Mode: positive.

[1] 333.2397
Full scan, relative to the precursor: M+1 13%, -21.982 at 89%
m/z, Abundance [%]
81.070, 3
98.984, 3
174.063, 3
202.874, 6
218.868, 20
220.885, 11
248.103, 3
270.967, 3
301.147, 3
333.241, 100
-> Best ion formula, uncertain: C19H34NaO3+. Another ion of the same compound would help confirm this. RT = 951 s CE 32.

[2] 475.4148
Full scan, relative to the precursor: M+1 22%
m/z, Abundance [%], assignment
57.070, 6, C4H9+
71.086, 4, C5H11+
107.049, 100, C7H7O+
136.931, 30, 
149.060, 60, C9H9O2+
154.942, 25, 
163.114, 15, 
167.070, 5, C9H11O3+
172.952, 8, 
184.074, 3, 
192.958, 14, 
195.068, 3, 
210.967, 22, 
228.938, 7, 
228.982, 6, 
321.208, 15, 
339.222, 10, 
401.175, 4, 
457.197, 30, 
-> Best ion formula, uncertain: C31H55O3+. This scan alone may not settle the call. Confidence 0.77. RT = 951 s CE 32.
Chance of each structure for C31H54O3 [M+H]+: octadecyl 3-(3-tert-butyl-4-hydroxyphenyl)propanoate, CCCCCCCCCCCCCCCCCCOC(=O)CCc1ccc(O)c(C(C)(C)C)c1 (16%); CCCCCCCCCCCCCCCCCCCCCCOC(=O)CCc1ccc(O)cc1 (in silico) (3%); something else (81%)

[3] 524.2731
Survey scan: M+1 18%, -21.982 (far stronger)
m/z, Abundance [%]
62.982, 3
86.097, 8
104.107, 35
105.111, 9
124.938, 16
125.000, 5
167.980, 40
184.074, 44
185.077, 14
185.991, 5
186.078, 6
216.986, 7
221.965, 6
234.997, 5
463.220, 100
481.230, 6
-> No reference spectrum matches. No confident formula. By mass alone: 104.107 C5H14NO+, 86.097 C5H12N+. Possible markers: 104.107 (choline). RT = 952 s CE 32.

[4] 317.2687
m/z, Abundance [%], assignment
57.070, 72, C4H9+
67.054, 15, C5H7+
69.070, 20, C5H9+
70.065, 8, 
71.086, 66, C5H11+
81.070, 27, C6H9+
83.086, 21, C6H11+
85.101, 46, C6H13+
88.076, 18, 
95.086, 58, C7H11+
97.101, 10, C7H13+
106.086, 30, 
107.089, 9, 
109.101, 34, C8H13+
111.117, 10, C8H15+
123.117, 19, C9H15+
125.133, 6, C9H17+
137.133, 7, C10H17+
218.890, 8, 
225.221, 49, C15H29O+ (C3H8O3 lost)
243.232, 13, C15H31O2+ (C3H6O2 lost)
299.257, 100, 
-> Ion formula C18H37O4+; adduct and structure open. Confidence 1.00. The spectrum may be mixed. RT = 952 s CE 32.

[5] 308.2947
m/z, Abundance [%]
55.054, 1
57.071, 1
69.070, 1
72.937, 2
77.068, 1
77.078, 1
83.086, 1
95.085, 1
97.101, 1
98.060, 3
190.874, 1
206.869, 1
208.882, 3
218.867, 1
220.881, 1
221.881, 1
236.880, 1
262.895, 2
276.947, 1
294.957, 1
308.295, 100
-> Best ion formula, uncertain: C20H38NO+. The spectrum may be mixed. RT = 953 s CE 32.

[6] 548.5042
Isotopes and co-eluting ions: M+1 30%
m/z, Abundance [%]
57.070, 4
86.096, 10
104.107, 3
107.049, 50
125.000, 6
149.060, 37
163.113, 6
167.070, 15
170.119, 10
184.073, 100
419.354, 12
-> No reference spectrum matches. No confident formula. By mass alone: 107.049 C7H7O+, 86.096 C5H12N+. RT = 953 s CE 32.

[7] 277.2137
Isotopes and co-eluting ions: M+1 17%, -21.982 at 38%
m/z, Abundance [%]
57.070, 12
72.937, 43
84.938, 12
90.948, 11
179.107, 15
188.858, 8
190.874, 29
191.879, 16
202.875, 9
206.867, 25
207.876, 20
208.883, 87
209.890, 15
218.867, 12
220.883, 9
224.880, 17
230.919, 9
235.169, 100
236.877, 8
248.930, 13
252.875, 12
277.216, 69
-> Best ion formula, uncertain: C18H29O2+. Some main peaks are unassigned, so the spectrum may be mixed. RT = 953 s CE 32.

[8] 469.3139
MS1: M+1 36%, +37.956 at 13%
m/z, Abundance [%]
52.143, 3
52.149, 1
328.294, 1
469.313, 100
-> Best ion formula, uncertain: C22H47NO7P+. What was isolated is the M+1 isotope of that ion. RT = 954 s CE 32.

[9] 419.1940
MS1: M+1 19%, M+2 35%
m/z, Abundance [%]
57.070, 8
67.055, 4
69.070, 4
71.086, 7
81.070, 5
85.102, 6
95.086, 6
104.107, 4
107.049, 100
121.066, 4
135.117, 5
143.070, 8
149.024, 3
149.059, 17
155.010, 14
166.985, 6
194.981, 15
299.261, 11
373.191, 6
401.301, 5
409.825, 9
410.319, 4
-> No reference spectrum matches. Formula candidates: C19H32ClN2O6+, score 0.35. By mass alone: 143.070 C7H11O3+, 107.049 C7H7O+, 95.086 C7H11+, 85.102 C6H13+, 81.070 C6H9+, 71.086 C5H11+, 57.070 C4H9+. RT = 954 s CE 32.

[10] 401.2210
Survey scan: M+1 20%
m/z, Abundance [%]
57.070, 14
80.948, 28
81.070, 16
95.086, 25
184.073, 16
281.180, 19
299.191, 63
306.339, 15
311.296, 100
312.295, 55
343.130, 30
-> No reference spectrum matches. No confident formula. By mass alone: 95.086 C7H11+, 81.070 C6H9+, 57.070 C4H9+. RT = 954 s CE 32.

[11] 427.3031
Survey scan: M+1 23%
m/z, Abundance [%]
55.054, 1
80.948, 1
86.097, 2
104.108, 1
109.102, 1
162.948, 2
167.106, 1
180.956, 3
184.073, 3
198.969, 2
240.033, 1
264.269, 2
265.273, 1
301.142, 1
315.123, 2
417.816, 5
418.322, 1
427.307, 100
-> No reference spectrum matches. No confident formula. By mass alone: 86.097 C5H12N+, 55.054 C4H7+. RT = 955 s CE 32.

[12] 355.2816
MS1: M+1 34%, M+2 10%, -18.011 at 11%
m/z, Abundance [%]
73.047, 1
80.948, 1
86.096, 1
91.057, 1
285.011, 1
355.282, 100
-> Likely siloxane background ion. Confidence 0.95. RT = 955 s CE 32.

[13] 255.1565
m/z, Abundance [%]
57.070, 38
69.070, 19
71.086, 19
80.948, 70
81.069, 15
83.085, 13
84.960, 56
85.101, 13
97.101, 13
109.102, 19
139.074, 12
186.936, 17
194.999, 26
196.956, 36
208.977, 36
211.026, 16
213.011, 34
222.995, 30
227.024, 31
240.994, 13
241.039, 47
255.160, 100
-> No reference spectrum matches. No confident formula. By mass alone: 97.101 C7H13+, 85.101 C6H13+, 83.085 C6H11+, 71.086 C5H11+, 69.070 C5H9+, 57.070 C4H9+. The spectrum may be mixed. RT = 956 s CE 32.

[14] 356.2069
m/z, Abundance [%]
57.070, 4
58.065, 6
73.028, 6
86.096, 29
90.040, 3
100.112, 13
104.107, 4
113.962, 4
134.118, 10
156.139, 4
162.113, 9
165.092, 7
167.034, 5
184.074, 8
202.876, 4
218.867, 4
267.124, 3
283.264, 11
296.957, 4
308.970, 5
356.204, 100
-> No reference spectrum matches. No confident formula. By mass alone: 162.113 C7H16NO3+, 156.139 C9H18NO+, 134.118 C6H16NO2+, 104.107 C5H14NO+, 100.112 C6H14N+, 86.096 C5H12N+, 73.028 C3H5O2+, 58.065 C3H8N+, 57.070 C4H9+. RT = 956 s CE 32.

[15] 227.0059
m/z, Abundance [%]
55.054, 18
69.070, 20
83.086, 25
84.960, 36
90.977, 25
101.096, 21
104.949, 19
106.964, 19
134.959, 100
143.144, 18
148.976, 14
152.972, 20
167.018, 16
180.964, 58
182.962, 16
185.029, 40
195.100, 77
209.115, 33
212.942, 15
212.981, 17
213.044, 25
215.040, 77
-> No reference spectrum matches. No confident formula. Losses from the precursor: C2H6O to 180.964. The spectrum may be mixed. RT = 956 s CE 32.

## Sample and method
Mass spectrometer: Thermo Q Exactive HF-X Orbitrap
Run type: pooled QC
Run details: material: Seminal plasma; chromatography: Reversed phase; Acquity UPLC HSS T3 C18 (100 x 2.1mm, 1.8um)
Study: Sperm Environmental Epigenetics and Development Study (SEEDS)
